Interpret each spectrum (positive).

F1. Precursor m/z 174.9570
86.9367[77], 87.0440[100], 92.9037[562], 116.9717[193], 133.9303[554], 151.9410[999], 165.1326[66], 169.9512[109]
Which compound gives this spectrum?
Reads as inorganic or metal-containing ion. Retention 5.9 min.

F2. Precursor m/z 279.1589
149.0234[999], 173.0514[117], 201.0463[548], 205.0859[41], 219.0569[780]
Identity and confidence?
Fragments: 205.0859 C12H13O3+, 149.0234 C8H5O3+. [M+H]+ of C16H22O4; a weak lead is Dibutyl phthalate, CCCCOC(=O)c1ccccc1C(=O)OCCCC or something close to it. Retention 6.0 min.

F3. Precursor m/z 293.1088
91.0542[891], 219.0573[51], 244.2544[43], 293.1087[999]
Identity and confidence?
Likely Benzyldiphenylphosphine oxide, O=P(Cc1ccccc1)(c1ccccc1)c1ccccc1 (C19H17OP, [M+H]+). Retention 6.0 min.

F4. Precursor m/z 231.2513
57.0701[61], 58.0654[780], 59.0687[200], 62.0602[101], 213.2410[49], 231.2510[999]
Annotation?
Unassigned. Retention 6.2 min.

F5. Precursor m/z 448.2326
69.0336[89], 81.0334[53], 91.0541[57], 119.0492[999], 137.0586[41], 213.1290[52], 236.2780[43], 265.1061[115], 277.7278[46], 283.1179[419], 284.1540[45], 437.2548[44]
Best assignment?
Peaks explained: 283.1179 C14H19O6+, 265.1061 C14H17O5+, 119.0492 C8H7O+, 69.0336 C4H5O+. Best ion formula, uncertain: C24H34NO7+. Retention 6.0 min.

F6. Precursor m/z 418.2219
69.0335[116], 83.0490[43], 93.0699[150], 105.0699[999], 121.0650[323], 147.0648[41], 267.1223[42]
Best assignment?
Best ion formula, uncertain: C23H32NO6+. A better scan would help confirm this. Retention 6.2 min.

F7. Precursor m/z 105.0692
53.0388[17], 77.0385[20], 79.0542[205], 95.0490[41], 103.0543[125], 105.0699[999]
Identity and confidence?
Small ions: 103.0543 C8H7+, 79.0542 C6H7+, 77.0385 C6H5+. Retention 6.2 min.

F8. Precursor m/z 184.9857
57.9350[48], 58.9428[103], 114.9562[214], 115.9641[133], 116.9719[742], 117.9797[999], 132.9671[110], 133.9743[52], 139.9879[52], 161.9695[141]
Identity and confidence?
Reads as inorganic or metal-containing ion. Retention 6.2 min.

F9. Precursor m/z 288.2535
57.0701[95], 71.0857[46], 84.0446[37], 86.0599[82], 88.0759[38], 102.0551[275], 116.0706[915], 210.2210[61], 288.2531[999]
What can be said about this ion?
[M+H]+ of C16H33NO3; probably 2-(dodecylamino)-3-hydroxybutanoic acid, CCCCCCCCCCCCNC(C(=O)O)C(C)O or a near isomer. Retention 6.0 min.
Structure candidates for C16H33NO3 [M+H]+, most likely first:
  2-(dodecylamino)-3-hydroxybutanoic acid, CCCCCCCCCCCCNC(C(=O)O)C(C)O, p=34%
  3-[2-hydroxydodecyl(methyl)amino]propanoic acid, CCCCCCCCCCC(O)CN(C)CCC(=O)O, p=6%
  something else, p=60%

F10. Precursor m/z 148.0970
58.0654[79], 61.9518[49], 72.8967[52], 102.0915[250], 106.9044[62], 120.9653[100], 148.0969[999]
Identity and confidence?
Neutral losses: CH2O2 to 102.0915. Composition C6H14NO3+; not identified further. A better scan would help confirm this. Retention 5.8 min.

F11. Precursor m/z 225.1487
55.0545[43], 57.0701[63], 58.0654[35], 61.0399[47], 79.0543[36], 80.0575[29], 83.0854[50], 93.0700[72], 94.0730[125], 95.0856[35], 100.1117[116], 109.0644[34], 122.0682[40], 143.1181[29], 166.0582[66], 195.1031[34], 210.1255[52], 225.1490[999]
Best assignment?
Likely formula C13H20O3 ([M+H]+, ion C13H21O3+). Retention 6.0 min.

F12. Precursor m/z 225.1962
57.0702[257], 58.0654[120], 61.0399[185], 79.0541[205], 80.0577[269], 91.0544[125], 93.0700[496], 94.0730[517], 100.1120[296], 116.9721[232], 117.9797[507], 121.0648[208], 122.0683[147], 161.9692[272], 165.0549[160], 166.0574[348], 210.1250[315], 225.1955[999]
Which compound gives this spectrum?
Composition C13H25N2O+; not identified further. A better scan would help confirm this. Retention 6.0 min.

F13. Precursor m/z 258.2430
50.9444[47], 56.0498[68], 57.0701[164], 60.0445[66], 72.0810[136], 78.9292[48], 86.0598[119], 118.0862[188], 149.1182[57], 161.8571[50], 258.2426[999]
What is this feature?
Assigned ions: 118.0862 C5H12NO2+, 86.0598 C4H8NO+, 72.0810 C4H10N+, 57.0701 C4H9+. Likely formula C15H31NO2 ([M+H]+, ion C15H32NO2+). Likely class: Carboxylic acids and derivatives. Retention 6.2 min.
Structure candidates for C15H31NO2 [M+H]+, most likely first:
  decyl 2-(dimethylamino)propanoate, CCCCCCCCCCOC(=O)C(C)N(C)C, p=9%
  3-methyl-2-(3-methylnonan-3-ylamino)butanoic acid, CCCCCCC(C)(CC)NC(C(=O)O)C(C)C, p=3%
  something else, p=88%

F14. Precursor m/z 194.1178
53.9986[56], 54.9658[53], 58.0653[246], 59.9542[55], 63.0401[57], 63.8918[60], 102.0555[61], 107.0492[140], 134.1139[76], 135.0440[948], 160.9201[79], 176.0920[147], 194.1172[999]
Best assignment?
Neutral losses: C3H9N to 135.0440. Likely formula C11H15NO2 ([M+H]+, ion C11H16NO2+). A better scan would help confirm this. Retention 5.9 min.
Structure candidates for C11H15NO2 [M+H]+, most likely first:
  1,3-Benzodioxolylbutanamine, CCC(N)Cc1ccc2c(c1)OCO2, p=11%
  something else, p=89%

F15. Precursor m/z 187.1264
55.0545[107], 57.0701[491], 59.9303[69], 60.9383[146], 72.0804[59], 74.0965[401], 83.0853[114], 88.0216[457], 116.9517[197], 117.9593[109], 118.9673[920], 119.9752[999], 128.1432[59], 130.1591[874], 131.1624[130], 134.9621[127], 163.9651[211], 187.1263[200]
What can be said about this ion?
Best ion formula, uncertain: C9H19N2S+. The call may need more than this one scan. Retention 5.9 min.

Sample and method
Organism or sample type: Homo sapiens
Mass spectrometer: Q Exactive
Clinical group: cystic fibrosis
Title: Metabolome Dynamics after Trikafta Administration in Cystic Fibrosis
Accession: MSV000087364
